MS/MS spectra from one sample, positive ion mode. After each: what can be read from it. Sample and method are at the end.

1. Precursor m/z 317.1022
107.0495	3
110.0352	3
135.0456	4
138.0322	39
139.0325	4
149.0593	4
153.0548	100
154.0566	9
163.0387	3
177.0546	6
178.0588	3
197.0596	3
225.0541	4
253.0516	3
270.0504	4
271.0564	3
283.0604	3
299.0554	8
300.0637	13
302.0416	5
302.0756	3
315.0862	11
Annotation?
C17H17O6+; most likely C17H16O6 as [M+H]+. No structure assigned. Class: Isoflavonoids. (p = 0.87). Observed at 4.7 min.
Annotated peaks: 225.0541: C14H9O3+ (loss of C3H8O3); 177.0546: C10H9O3+ (loss of C7H8O3); 153.0548: C8H9O3+ (loss of C9H8O3); 138.0322: C7H6O3+•
Chance of each structure for C17H16O6 [M+H]+: Melilotocarpan D, COc1ccc2c(c1O)OC1c3ccc(OC)c(O)c3OCC21: 6%; COc1cc2c(cc1O)OCC1c3ccc(OC)c(O)c3OC21: 5%; other: 89%

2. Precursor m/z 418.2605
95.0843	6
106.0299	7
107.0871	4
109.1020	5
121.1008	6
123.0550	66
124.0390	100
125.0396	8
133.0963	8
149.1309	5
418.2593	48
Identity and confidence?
Low-mass fragments fit 121.1008 C9H13+, 109.1020 C8H13+. Formula: undetermined. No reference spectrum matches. Observed at 5.1 min.

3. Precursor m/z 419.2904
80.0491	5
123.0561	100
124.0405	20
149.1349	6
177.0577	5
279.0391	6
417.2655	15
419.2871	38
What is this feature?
Ion formula probably C24H39N2O4+. (p = 0.68). Observed at 5.1 min.
Annotated peaks: 419.2871: C24H39N2O4+ precursor; 123.0561: C6H7N2O+; 80.0491: C5H6N+
Chance of each structure for C24H38N2O4 [M+H]+: Valbenazine, COc1cc2c(cc1OC)C1CC(OC(=O)C(N)C(C)C)C(CC(C)C)CN1CC2: 11%; other: 89%

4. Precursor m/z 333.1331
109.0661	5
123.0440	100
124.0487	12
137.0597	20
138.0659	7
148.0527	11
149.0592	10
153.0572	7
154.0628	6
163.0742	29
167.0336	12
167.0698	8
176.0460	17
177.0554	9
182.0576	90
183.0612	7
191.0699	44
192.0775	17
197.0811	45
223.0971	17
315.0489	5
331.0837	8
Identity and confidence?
Tentatively COc1cc(C2COc3cc(O)ccc3C2)c(O)c(OC)c1OC or a related isomer (C18H20O6, [M+H]+). Class: Isoflavonoids. (p = 0.52). Observed at 5.2 min.
Annotated peaks: 223.0971: C12H15O4+ (loss of C6H6O2); 197.0811: C10H13O4+ (loss of C8H8O2); 192.0775: C11H12O3+•; 191.0699: C11H11O3+ (loss of C7H10O3); 182.0576: C9H10O4+•; 177.0554: C10H9O3+ (loss of C8H12O3); 176.0460: C10H8O3+•; 167.0698: C9H11O3+ (loss of C9H10O3); 167.0336: C8H7O4+ (loss of C10H14O2); 149.0592: C9H9O2+ (loss of C9H12O4); 148.0527: C9H8O2+•; 137.0597: C8H9O2+ (loss of C10H12O4); 123.0440: C7H7O2+
Chance of each structure for C18H20O6 [M+H]+: COc1cc(C2COc3cc(O)ccc3C2)c(O)c(OC)c1OC: 10%; 5'-Hydroxy-3'-methoxysativan, COc1c(O)cc(C2COc3cc(O)ccc3C2)c(OC)c1OC: 8%; Lonchocarpan, COc1cc(O)c(OC)c(OC)c1C1COc2cc(O)ccc2C1: 8%; COc1cc(O)c(C2COc3cc(O)ccc3C2)c(OC)c1OC (in silico): 3%; other: 71%

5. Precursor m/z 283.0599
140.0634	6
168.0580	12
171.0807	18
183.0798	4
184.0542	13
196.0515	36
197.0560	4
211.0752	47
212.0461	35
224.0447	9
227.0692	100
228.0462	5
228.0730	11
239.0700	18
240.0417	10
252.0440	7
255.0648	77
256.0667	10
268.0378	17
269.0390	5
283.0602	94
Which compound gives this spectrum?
Ion formula C16H11O5+; adduct and structure open. Class: Isoflavonoids. (p = 1.00). Observed at 5.9 min.
Annotated peaks: 283.0602: C16H11O5+ precursor; 268.0378: C15H8O5+•; 255.0648: C15H11O4+ (loss of CO); 239.0700: C15H11O3+ (loss of CO2); 212.0461: C13H8O3+•; 211.0752: C14H11O2+ (loss of C2O3); 196.0515: C13H8O2+•; 168.0580: C12H8O+•

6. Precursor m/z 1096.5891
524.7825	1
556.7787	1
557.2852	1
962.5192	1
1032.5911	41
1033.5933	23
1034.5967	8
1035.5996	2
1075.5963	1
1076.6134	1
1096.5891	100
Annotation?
Tentatively CCC(C)C1N=C(O)C(CC(C)C)N=C(O)C(CC[S+](C)[O-])N=C(O)C(C(C)CC)N=C(O)C(C(C)C)N=C(O)C(Cc2ccccc2)N=C(O)C(Cc2ccccc2)N=C(O)C2CCCN2C(=O)C2CCCN2C1=O or a related isomer (C56H83N9O10S, [M+Na]+). Class: Carboxylic acids and derivatives. (p = 0.51). Observed at 6.5 min.
Chance of each structure for C56H83N9O10S [M+Na]+: CCC(C)C1N=C(O)C(CC(C)C)N=C(O)C(CC[S+](C)[O-])N=C(O)C(C(C)CC)N=C(O)C(C(C)C)N=C(O)C(Cc2ccccc2)N=C(O)C(Cc2ccccc2)N=C(O)C2CCCN2C(=O)C2CCCN2C1=O: 26%; Cyclolinopeptide C, CCC(C)C1NC(=O)C(CC[S+](C)[O-])NC(=O)C(C(C)CC)NC(=O)C(C(C)C)NC(=O)C(Cc2ccccc2)NC(=O)C(Cc2ccccc2)NC(=O)C2CCCN2C(=O)C2CCCN2C(=O)C(C(C)CC)NC1=O: 14%; other: 60%

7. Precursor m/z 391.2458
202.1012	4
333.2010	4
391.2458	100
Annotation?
Ion formula probably C21H36NaO5+. This ion alone may not settle the call. Observed at 6.7 min.

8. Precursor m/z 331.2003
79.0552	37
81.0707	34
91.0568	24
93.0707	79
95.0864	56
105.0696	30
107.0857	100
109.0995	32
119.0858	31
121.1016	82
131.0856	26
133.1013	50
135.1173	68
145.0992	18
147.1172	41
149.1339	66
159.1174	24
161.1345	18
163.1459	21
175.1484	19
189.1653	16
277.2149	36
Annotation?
Low-mass fragments fit 159.1174 C12H15+, 147.1172 C11H15+, 135.1173 C10H15+, 133.1013 C10H13+, 131.0856 C10H11+, 121.1016 C9H13+, 119.0858 C9H11+, 107.0857 C8H11+, 105.0696 C8H9+. Formula: undetermined. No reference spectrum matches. Observed at 7.0 min.

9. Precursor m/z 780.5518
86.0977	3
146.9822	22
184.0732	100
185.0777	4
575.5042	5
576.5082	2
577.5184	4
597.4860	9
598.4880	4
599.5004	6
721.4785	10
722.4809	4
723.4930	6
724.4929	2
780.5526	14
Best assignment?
Ion formula probably C42H80NNaO8P+. Class: Glycerophospholipids. (p = 0.62). Observed at 8.2 min.
Annotated peaks: 780.5526: C42H80NNaO8P+ precursor; 723.4930: C39H73NaO8P+ (loss of C3H7N); 721.4785: C39H71NaO8P+ (loss of C3H9N); 599.5004: C37H68NaO4+ (loss of C5H12NO4P); 575.5042: C37H67O4+; 146.9822: C2H5NaO4P+

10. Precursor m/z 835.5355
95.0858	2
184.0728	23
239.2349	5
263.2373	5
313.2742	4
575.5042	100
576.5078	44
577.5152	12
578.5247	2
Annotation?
A weak lead: PI 34:2, C43H79O13P, [M+H]+. (p = 0.64). Observed at 9.2 min.
Annotated peaks: 575.5042: C37H67O4+; 313.2742: C19H37O3+; 263.2373: C18H31O+; 184.0728: C9H12O4+•

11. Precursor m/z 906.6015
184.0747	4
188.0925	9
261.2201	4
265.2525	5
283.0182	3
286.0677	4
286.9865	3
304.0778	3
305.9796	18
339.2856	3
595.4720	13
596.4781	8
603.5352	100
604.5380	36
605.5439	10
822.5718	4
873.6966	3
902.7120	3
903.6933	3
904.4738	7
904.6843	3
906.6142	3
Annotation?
Tentatively CCCCCC=CCC=CCCCCCCCC(=O)OC(COC(=O)CCCCCCCCCCCCCCCCC)COP(=O)(O)OCCNCC1(O)OCC(O)C(O)C1O or a related isomer (C47H88NO13P, [M+H]+). Class: Glycerophospholipids. (p = 0.52). Observed at 9.6 min.
Annotated peaks: 906.6142: C47H89NO13P+ precursor; 603.5352: C39H71O4+; 595.4720: C32H68O7P+; 265.2525: C18H33O+; 188.0925: C8H14NO4+
Chance of each structure for C47H88NO13P [M+H]+: CCCCCC=CCC=CCCCCCCCC(=O)OC(COC(=O)CCCCCCCCCCCCCCCCC)COP(=O)(O)OCCNCC1(O)OCC(O)C(O)C1O: 29%; other: 71%

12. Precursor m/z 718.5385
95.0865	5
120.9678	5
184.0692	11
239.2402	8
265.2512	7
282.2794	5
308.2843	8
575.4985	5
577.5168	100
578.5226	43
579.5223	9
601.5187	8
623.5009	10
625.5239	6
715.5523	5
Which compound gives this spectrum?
Ion formula C39H77NO8P+; adduct and structure open. This scan alone may not settle the call. Observed at 11.1 min.

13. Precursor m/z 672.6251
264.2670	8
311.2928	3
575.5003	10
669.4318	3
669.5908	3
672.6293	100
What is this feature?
Ion formula C42H83NNaO3+; adduct and structure open. This ion alone may not settle the call. Observed at 11.2 min.

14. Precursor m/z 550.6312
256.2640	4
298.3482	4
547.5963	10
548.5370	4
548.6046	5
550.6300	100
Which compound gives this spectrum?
Reads as inorganic or metal-containing ion. (p = 0.65). Observed at 12.3 min.

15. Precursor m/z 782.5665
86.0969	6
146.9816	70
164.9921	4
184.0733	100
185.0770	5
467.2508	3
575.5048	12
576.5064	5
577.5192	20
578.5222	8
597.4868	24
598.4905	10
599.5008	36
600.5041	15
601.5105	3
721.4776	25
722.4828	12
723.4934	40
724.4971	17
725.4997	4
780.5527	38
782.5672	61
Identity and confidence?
Ion formula probably C42H82NNaO8P+. Class: Glycerophospholipids. (p = 0.86). Observed at 13.1 min.
Annotated peaks: 782.5672: C42H82NNaO8P+ precursor; 723.4934: C39H73NaO8P+ (loss of C3H9N); 599.5008: C37H68NaO4+ (loss of C5H14NO4P); 575.5048: C37H67O4+; 164.9921: C2H7NaO5P+; 146.9816: C2H5NaO4P+; 86.0969: C5H12N+

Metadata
Source given for the study: food metagenome
Instrument: maXis
Sample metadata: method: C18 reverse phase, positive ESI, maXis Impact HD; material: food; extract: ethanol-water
Dataset: GFOP - Food - Plate1-26;28
MassIVE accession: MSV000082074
